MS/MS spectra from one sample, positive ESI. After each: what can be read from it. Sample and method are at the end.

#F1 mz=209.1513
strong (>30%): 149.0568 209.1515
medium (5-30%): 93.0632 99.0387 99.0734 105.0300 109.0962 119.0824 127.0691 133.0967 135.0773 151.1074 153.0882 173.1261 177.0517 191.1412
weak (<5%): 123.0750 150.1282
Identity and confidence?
Best ion formula, uncertain: C13H21O2+. This scan alone may not settle the call. Some main peaks are unassigned, so the spectrum may be mixed. Eluted at 3.1 min.

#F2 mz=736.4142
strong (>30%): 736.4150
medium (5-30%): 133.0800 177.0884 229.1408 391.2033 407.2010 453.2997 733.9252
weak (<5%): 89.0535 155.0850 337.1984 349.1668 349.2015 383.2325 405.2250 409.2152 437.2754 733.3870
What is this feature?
Low-mass fragments fit 155.0850 C12H11+. Eluted at 3.1 min.

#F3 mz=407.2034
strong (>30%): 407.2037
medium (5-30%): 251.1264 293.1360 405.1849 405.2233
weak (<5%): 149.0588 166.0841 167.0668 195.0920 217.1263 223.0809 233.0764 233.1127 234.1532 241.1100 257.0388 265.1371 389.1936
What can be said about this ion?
Best ion formula, uncertain: C22H31O7+. This scan alone may not settle the call. Eluted at 3.1 min.

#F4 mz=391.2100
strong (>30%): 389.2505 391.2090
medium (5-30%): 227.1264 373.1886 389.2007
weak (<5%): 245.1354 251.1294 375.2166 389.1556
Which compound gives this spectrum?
Best ion formula, uncertain: C20H32NaO6+. This scan alone may not settle the call. Eluted at 3.1 min.

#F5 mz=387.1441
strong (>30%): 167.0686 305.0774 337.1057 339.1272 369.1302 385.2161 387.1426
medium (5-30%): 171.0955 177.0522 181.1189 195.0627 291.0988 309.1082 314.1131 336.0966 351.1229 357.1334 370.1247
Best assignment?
Best ion formula, uncertain: C21H23O7+. Eluted at 3.1 min.
Peaks: 387.1426 = C21H23O7+ (precursor); 369.1302 = C21H21O6+ (H2O lost); 357.1334 = C20H21O6+ (CH2O lost); 351.1229 = C21H19O5+ (2 H2O lost); 337.1057 = C20H17O5+ (CH6O2 lost); 309.1082 = C19H17O4+ (C2H6O3 lost); 305.0774 = C19H13O4+ (C2H10O3 lost); 291.0988 = C19H15O3+ (C2H8O4 lost); 195.0627 = C10H11O4+ (C11H12O3 lost); 177.0522 = C10H9O3+; 167.0686 = C9H11O3+
Structure candidates for C21H22O7 [M+H]+, most likely first: COc1cc(C2Oc3c(OC)cc(C=CC=O)cc3C2CO)cc(OC)c1O 0.14; other 0.86

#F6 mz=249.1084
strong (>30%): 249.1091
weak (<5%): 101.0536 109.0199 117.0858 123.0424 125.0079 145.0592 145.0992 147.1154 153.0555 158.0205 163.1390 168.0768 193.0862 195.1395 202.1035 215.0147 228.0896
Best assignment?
Best ion formula, uncertain: C12H18NaO4+. This ion alone may not settle the call. Eluted at 3.1 min.

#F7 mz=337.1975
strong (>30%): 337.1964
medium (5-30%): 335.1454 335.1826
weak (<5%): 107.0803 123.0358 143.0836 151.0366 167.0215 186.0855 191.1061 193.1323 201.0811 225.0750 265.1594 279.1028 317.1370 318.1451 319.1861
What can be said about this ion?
Best ion formula, uncertain: C17H30NaO5+. The call may need more than this one scan. Eluted at 3.2 min.

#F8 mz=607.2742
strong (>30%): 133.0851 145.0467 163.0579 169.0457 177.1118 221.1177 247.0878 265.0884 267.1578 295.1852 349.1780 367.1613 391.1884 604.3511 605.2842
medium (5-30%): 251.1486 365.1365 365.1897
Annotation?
The ion is C31H43O12+. This scan alone may not settle the call. Eluted at 3.2 min.

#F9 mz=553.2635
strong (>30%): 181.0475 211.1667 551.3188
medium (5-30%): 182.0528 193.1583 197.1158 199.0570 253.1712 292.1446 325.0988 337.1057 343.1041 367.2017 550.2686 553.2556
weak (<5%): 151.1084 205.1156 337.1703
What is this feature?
Best ion formula, uncertain: C28H41O11+. This scan alone may not settle the call. Eluted at 3.2 min.
Peaks: 553.2556 = C28H41O11+ (precursor); 343.1041 = C15H19O9+; 211.1667 = C13H23O2+; 197.1158 = C11H17O3+; 193.1583 = C13H21O+; 181.0475 = C9H9O4+

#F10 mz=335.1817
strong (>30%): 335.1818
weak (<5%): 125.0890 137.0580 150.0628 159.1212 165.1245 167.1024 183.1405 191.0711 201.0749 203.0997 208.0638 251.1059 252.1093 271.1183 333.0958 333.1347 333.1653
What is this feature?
Best ion formula, uncertain: C17H28NaO5+. This ion alone may not settle the call. Eluted at 3.2 min.

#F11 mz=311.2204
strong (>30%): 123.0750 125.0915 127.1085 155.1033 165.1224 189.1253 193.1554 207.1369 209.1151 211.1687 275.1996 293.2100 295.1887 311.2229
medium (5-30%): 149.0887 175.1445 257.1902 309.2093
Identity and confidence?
Best ion formula, uncertain: C18H31O4+. Some main peaks are unassigned, so the spectrum may be mixed. Eluted at 3.2 min.

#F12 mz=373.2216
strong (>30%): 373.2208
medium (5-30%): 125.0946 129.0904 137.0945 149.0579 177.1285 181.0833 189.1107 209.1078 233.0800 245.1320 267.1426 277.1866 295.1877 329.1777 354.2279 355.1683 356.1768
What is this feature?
Best ion formula, uncertain: C19H33O7+. This ion alone may not settle the call. Eluted at 3.2 min.

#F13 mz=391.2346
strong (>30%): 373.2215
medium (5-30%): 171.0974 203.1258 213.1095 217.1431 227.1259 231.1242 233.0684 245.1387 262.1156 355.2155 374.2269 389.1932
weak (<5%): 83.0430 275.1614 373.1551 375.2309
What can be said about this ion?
Mass differences fit H2O to 373.2215. Ranked ion formulas (unconfirmed): C20H31N4O4+, score 0.21. Eluted at 3.3 min.

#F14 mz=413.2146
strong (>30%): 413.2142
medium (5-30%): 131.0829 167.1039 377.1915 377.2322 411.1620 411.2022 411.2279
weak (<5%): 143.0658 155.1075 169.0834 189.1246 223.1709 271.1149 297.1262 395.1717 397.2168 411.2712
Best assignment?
The ion is C19H34NaO8+. This ion alone may not settle the call. Eluted at 3.3 min.

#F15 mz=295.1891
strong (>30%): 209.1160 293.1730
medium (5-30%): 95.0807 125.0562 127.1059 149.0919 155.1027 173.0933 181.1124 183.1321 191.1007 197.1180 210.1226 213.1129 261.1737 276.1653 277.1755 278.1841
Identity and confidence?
The ion is C17H27O4+. This scan alone may not settle the call. Eluted at 3.3 min.

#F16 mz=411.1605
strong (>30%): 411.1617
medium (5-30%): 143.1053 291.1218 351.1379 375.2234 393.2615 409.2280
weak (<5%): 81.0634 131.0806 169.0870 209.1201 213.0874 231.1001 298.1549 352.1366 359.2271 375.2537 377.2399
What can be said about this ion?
Best ion formula, uncertain: C18H28NaO9+. This scan alone may not settle the call. Eluted at 3.3 min.

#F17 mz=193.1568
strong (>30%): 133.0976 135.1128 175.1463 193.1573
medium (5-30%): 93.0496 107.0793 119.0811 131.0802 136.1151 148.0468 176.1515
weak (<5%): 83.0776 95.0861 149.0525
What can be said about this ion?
The ion is C13H21O+. Some main peaks are unassigned, so the spectrum may be mixed. Eluted at 3.3 min.

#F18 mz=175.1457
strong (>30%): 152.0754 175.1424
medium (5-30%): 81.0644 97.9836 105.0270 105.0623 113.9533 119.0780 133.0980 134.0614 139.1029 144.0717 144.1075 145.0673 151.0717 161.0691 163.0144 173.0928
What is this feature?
Mass differences fit C3H6 to 133.0980. Eluted at 3.3 min.

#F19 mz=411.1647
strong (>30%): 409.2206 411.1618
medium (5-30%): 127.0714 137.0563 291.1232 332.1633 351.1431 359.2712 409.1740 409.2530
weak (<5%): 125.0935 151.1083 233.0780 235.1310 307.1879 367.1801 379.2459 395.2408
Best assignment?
Best ion formula, uncertain: C18H28NaO9+. This scan alone may not settle the call. Eluted at 3.3 min.

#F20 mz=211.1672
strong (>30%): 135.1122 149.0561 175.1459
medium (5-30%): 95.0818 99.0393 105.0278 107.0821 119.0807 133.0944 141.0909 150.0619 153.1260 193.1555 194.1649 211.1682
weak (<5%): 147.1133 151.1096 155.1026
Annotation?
The ion is C13H23O2+. This scan alone may not settle the call. Some main peaks are unassigned, so the spectrum may be mixed. Eluted at 3.3 min.

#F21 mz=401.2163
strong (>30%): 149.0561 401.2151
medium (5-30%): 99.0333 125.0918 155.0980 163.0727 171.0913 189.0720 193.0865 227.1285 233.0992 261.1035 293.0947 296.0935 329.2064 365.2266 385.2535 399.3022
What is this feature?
Best ion formula, uncertain: C20H33O8+. This ion alone may not settle the call. Some main peaks are unassigned, so the spectrum may be mixed. Eluted at 3.3 min.

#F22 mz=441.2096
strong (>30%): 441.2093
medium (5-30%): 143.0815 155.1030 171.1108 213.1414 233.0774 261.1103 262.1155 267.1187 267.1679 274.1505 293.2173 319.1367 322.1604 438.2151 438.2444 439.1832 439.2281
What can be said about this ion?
The ion is C20H34NaO9+. This scan alone may not settle the call. Eluted at 3.3 min.

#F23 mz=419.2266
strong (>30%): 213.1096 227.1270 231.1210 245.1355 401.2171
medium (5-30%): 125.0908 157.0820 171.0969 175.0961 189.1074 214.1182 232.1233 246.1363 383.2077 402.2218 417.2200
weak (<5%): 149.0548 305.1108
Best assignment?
Best ion formula, uncertain: C20H35O9+. Eluted at 3.4 min.
Peaks: 401.2171 = C20H33O8+ (H2O lost); 383.2077 = C20H31O7+ (2 H2O lost); 245.1355 = C12H21O5+ (C8H14O4 lost); 231.1210 = C11H19O5+ (C9H16O4 lost); 227.1270 = C12H19O4+ (C8H16O5 lost); 213.1096 = C11H17O4+; 175.0961 = C8H15O4+

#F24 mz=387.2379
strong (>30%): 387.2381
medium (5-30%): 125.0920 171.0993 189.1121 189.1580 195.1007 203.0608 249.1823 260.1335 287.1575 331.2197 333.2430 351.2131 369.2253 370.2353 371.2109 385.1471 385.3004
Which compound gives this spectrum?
The ion is C20H35O7+. This ion alone may not settle the call. Eluted at 3.4 min.

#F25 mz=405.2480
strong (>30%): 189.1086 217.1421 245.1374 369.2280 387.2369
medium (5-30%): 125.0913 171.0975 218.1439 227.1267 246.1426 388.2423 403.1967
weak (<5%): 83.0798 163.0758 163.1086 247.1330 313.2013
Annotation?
Best ion formula, uncertain: C20H37O8+. Eluted at 3.4 min.
Peaks: 387.2369 = C20H35O7+ (H2O lost); 369.2280 = C20H33O6+ (2 H2O lost); 313.2013 = C17H29O5+ (C3H8O3 lost); 245.1374 = C12H21O5+ (C8H16O3 lost); 227.1267 = C12H19O4+ (C8H18O4 lost); 217.1421 = C11H21O4+ (C9H16O4 lost); 163.0758 = C10H11O2+

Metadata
Species: Homo sapiens
Instrument: maXis
Sample metadata: clinical group: healthy; material: skin
Data set: DrugMetabolism
